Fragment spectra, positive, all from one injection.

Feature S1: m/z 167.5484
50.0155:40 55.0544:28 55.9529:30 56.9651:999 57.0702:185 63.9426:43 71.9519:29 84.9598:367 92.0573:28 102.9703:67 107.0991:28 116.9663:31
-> Likely inorganic or metal-containing ion. Retention time: 2.3 min.

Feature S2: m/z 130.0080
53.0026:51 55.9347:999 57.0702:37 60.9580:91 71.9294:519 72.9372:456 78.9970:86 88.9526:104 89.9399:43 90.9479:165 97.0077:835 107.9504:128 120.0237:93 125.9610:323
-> Likely inorganic or metal-containing ion. Retention time: 2.3 min.

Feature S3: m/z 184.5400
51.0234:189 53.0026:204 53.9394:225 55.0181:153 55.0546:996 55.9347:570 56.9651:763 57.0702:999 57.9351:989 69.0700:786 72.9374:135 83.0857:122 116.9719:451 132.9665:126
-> Not annotated. Retention time: 2.4 min.

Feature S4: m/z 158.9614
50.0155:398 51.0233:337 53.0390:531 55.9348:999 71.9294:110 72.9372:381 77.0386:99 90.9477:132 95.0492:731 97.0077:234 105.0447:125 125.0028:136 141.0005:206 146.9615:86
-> Likely iron adduct ion: FeC3H5NO3+. Retention time: 2.4 min.

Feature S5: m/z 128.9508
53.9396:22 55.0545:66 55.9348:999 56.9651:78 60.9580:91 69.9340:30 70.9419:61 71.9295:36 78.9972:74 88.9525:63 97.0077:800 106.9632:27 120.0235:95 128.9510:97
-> Likely iron adduct ion: FeC2H3NO2+. Retention time: 2.4 min.

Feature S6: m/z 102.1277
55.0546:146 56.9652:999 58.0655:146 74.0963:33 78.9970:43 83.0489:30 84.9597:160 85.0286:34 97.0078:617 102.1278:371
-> Ion C6H16N+, likely [M+H]+ of C6H15N; structure open. Some main peaks are unassigned, so the spectrum may be mixed. Retention time: 2.4 min.

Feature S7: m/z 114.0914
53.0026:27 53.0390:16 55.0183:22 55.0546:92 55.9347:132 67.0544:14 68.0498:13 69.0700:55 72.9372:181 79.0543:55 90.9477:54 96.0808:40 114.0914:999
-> The ion is C6H12NO+. Retention time: 2.4 min.

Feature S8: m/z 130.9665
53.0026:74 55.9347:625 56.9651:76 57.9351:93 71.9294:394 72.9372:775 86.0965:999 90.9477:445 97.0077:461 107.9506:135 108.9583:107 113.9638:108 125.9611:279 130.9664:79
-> Likely inorganic or metal-containing ion. Retention time: 2.4 min.

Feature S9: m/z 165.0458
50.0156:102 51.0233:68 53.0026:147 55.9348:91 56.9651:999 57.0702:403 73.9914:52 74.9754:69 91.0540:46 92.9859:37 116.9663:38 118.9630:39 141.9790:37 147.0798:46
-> Fragments with one fitting formula: 51.0233 C4H3+. Retention time: 2.4 min.

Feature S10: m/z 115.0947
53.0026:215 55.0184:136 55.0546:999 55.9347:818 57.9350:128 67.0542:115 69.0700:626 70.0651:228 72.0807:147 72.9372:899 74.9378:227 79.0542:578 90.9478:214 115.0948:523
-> Tentatively Caprolactam, OC1=NCCCCC1 (C6H11NO, [M+H]+). The selected precursor is its M+1 isotope peak. Retention time: 2.4 min.

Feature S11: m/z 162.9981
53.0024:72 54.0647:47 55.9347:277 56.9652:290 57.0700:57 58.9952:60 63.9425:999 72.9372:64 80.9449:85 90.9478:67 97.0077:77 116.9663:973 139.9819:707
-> Likely inorganic or metal-containing ion. Retention time: 2.4 min.

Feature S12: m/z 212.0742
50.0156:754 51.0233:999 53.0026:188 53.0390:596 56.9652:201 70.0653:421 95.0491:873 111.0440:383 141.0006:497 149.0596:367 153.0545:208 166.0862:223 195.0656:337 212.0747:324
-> Best ion formula, uncertain: C10H14NO2S+. Class: Benzene and substituted derivatives. Retention time: 2.4 min.
Candidates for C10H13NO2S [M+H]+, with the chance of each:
- 1-(benzenesulfonyl)pyrrolidine, O=S(=O)(c1ccccc1)N1CCCC1: 26%
- none of these: 74%
Peaks:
- 212.0747 C10H14NO2S+ precursor
- 166.0862 C9H12NO2+ (CH2S lost)
- 149.0596 C9H9O2+ (CH5NS lost)
- 141.0006 C6H5O2S+ (C4H9N lost)
- 111.0440 C6H7O2+
- 95.0491 C6H7O+
- 70.0653 C4H8N+
- 53.0390 C4H5+
- 53.0026 C3HO+
- 51.0233 C4H3+
- 50.0156 C4H2+•

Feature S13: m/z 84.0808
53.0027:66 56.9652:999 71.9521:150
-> The ion is C5H10N+. A better scan would help confirm this. Some main peaks are unassigned, so the spectrum may be mixed. Retention time: 2.4 min.

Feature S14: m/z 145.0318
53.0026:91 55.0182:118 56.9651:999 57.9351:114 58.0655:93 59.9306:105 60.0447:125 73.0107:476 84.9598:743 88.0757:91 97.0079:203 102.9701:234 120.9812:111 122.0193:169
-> The ion is C6H9O2S+. This ion alone may not settle the call. Some main peaks are unassigned, so the spectrum may be mixed. Retention time: 2.5 min.

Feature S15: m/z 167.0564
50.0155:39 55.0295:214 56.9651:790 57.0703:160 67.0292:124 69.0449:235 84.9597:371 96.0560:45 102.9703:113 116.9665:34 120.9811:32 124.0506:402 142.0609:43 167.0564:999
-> Ion C6H7N4O2+, likely [M+H]+ of C6H6N4O2; structure open. Retention time: 2.5 min.

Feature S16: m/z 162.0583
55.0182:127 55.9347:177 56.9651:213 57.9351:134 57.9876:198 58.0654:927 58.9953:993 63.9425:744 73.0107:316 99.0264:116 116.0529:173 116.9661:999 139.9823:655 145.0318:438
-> Ion C6H12NO2S+, likely [M+H]+ of C6H11NO2S; structure open. Class: Carboxylic acids and derivatives. Retention time: 2.5 min.
Candidates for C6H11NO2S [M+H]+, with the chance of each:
- CC1(C)NC(C(=O)O)CS1: 30%
- 2-ethyl-1,3-thiazolidine-4-carboxylic acid, CCC1NC(C(=O)O)CS1: 30%
- none of these: 40%
Peaks:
- 145.0318 C6H9O2S+ (NH3 lost)
- 116.0529 C5H10NS+ (CH2O2 lost)
- 99.0264 C5H7S+ (CH5NO2 lost)
- 73.0107 C3H5S+ (C3H7NO2 lost)
- 58.9953 C2H3S+
- 58.0654 C3H8N+
- 55.0182 C3H3O+

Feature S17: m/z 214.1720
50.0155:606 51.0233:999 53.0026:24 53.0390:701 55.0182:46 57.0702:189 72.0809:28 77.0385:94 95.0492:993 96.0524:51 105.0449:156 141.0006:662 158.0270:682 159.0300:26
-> No confident match or formula. Retention time: 2.5 min.

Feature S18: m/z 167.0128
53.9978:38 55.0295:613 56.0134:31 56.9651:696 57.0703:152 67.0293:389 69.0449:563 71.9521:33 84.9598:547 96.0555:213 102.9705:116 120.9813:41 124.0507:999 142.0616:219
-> Best ion formula, uncertain: C6H8NaO2S+. This ion alone may not settle the call. Some main peaks are unassigned, so the spectrum may be mixed. Retention time: 2.5 min.

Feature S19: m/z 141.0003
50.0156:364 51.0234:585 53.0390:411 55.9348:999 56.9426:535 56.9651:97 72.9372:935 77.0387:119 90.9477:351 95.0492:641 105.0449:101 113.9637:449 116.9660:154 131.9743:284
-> The ion is C6H5O2S+. Some main peaks are unassigned, so the spectrum may be mixed. Retention time: 2.5 min.

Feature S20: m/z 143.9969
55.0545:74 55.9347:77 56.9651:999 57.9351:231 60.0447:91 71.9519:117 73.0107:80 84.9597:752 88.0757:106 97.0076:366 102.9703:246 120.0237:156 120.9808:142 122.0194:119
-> Not annotated. Retention time: 2.5 min.

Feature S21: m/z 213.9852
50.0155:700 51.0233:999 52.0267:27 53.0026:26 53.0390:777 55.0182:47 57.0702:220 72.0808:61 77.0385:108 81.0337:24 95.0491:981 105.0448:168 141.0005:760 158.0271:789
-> No annotation. Retention time: 2.5 min.

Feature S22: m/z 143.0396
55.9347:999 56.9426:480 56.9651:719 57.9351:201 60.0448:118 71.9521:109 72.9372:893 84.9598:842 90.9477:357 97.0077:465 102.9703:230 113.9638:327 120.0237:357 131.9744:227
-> No confident match or formula. Retention time: 2.5 min.

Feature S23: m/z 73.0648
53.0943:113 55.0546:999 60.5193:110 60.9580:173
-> Ion C4H9O+, likely [M+H]+ of C4H8O; structure open. Retention time: 2.5 min.
Candidates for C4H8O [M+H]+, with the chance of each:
- Tetrahydrofuran, C1CCOC1: 34%
- Butanone, CCC(C)=O: 8%
- 2-methylpropanal, CC(C)C=O: 6%
- Cyclobutanol, OC1CCC1: 3%
- none of these: 49%
Peaks:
- 55.0546 C4H7+ (H2O lost)

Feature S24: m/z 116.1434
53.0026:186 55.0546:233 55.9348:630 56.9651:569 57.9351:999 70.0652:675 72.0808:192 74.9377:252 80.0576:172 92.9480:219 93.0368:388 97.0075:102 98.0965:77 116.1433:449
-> Fragments with one fitting formula: 72.0808 C4H10N+. Retention time: 2.5 min.

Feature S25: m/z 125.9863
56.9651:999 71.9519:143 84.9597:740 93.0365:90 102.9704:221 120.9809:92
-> Likely inorganic or metal-containing ion. Retention time: 2.5 min.

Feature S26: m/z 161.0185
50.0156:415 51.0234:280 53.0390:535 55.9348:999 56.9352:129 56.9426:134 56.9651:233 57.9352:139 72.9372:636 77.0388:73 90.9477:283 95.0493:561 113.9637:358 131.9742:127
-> Not annotated. Retention time: 2.5 min.

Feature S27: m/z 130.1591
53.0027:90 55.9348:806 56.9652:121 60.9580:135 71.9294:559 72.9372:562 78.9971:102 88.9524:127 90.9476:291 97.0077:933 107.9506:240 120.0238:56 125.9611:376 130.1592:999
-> Best ion formula, uncertain: C8H20N+. This spectrum alone may not be enough to confirm it. Some main peaks are unassigned, so the spectrum may be mixed. Retention time: 2.6 min.

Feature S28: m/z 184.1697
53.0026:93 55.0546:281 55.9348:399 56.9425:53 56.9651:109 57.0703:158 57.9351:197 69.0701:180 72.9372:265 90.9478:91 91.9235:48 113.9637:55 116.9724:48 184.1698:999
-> The ion is C11H22NO+. Retention time: 2.6 min.

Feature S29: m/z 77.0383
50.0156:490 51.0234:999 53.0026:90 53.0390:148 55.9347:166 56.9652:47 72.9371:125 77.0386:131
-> Tentatively Phenol, Oc1ccccc1 (C6H6O, [M+H-H2O]+). Retention time: 2.6 min.
Candidates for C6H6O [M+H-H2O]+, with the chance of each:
- Phenol, Oc1ccccc1: 68%
- none of these: 32%
Peaks:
- 77.0386 C6H5+ precursor
- 51.0234 C4H3+ (C2H2 lost)
- 50.0156 C4H2+•

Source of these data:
Organism or sample type: Homo sapiens
MS platform: Q Exactive
Run details: clinical group: first episode psychosis; material: plasma
Project: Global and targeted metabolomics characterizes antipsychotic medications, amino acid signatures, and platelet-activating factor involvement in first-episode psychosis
